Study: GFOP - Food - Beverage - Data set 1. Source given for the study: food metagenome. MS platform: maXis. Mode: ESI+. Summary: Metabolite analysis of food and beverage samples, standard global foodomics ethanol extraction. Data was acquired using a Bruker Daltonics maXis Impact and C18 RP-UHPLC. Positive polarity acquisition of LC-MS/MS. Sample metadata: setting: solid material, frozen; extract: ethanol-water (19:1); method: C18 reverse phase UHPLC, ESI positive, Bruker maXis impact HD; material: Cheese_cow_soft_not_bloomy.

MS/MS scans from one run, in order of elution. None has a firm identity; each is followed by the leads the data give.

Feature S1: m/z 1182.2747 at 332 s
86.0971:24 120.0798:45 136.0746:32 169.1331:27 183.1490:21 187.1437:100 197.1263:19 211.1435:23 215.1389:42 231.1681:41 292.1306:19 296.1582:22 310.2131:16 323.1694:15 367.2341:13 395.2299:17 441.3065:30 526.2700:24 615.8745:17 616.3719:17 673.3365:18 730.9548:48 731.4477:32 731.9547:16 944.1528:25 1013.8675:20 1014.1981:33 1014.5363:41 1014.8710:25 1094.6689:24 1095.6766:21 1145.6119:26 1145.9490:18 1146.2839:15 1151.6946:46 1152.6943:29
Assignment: Small ions: 86.0971 C5H12N+. Often a marker: 86.0971 (leucine or isoleucine immonium); isomers are possible. No confident formula. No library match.

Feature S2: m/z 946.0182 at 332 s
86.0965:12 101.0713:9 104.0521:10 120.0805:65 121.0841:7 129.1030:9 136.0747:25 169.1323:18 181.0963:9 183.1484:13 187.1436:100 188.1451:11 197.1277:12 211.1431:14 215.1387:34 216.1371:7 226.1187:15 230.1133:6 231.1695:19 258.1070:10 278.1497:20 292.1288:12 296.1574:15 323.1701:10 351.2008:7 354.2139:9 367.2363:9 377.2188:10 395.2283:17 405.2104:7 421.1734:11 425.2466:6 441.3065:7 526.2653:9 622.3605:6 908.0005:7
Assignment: Small ions: 129.1030 C6H13N2O+, 120.0805 C8H10N+, 101.0713 C4H9N2O+, 86.0965 C5H12N+. Often a marker: 120.0805 (phenylalanine immonium); isomers are possible. No confident formula. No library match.

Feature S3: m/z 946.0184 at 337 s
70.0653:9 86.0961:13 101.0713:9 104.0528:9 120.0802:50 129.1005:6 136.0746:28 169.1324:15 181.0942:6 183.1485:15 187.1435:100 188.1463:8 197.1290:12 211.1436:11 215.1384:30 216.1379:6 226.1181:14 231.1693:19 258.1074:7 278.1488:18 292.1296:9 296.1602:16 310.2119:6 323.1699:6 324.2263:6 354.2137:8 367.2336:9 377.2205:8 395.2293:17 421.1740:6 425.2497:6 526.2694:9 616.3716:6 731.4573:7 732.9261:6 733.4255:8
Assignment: Small ions: 101.0713 C4H9N2O+, 86.0961 C5H12N+, 70.0653 C4H8N+. No confident formula. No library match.

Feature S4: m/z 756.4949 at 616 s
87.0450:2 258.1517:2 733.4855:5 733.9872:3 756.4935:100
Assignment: Best ion formula, uncertain: C44H71NO7P+. This scan alone may not settle the call.

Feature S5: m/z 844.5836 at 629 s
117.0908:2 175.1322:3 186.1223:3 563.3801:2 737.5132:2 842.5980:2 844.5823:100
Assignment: Best ion formula, uncertain: C49H83NO8P+. This scan alone may not settle the call.
Peak formulas, by exact mass: 844.5823: C49H83NO8P+ precursor; 737.5132: C42H74O8P+ loss of C7H9N; 175.1322: C9H19O3+; 117.0908: C6H13O2+

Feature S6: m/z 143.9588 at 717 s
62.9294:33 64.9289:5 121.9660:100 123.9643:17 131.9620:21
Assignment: Likely inorganic or metal-containing ion.

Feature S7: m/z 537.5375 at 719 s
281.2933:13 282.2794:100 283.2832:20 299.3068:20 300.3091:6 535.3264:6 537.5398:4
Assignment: [M+H]+ of C34H68N2O2; a weak lead is N-[2-(hexadecanoylamino)ethyl]hexadecanamide, CCCCCCCCCCCCCCCC(=O)NCCNC(=O)CCCCCCCCCCCCCCC or something close to it. Likely class: Fatty Acyls.
Structure candidates for C34H68N2O2 [M+H]+, most likely first: N-[2-(hexadecanoylamino)ethyl]hexadecanamide, CCCCCCCCCCCCCCCC(=O)NCCNC(=O)CCCCCCCCCCCCCCC 68%; something else 32%
Peak formulas, by exact mass: 537.5398: C34H69N2O2+ precursor; 299.3068: C18H39N2O+; 282.2794: C18H36NO+; 281.2933: C18H37N2+

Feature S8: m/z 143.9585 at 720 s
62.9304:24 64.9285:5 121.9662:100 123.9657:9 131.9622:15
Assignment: Likely inorganic or metal-containing ion.

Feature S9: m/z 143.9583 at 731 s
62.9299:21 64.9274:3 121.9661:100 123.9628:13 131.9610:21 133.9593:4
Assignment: Likely inorganic or metal-containing ion.

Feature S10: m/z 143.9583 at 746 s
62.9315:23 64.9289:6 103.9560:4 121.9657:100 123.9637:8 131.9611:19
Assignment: Likely inorganic or metal-containing ion.

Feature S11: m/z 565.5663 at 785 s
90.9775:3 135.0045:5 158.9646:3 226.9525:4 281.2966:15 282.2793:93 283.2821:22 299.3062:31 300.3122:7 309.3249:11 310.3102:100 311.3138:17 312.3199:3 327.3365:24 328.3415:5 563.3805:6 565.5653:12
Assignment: [M+H]+ of C36H72N2O2; a weak lead is N-[2-(hexadecanoylamino)ethyl]octadecanamide, CCCCCCCCCCCCCCCCCC(=O)NCCNC(=O)CCCCCCCCCCCCCCC or something close to it. Likely class: Fatty Acyls.
Structure candidates for C36H72N2O2 [M+H]+, most likely first: N-[2-(hexadecanoylamino)ethyl]octadecanamide, CCCCCCCCCCCCCCCCCC(=O)NCCNC(=O)CCCCCCCCCCCCCCC 63%; something else 37%
Peak formulas, by exact mass: 565.5653: C36H73N2O2+ precursor; 327.3365: C20H43N2O+; 310.3102: C20H40NO+; 309.3249: C20H41N2+; 299.3062: C18H39N2O+; 282.2793: C18H36NO+; 281.2966: C18H37N2+
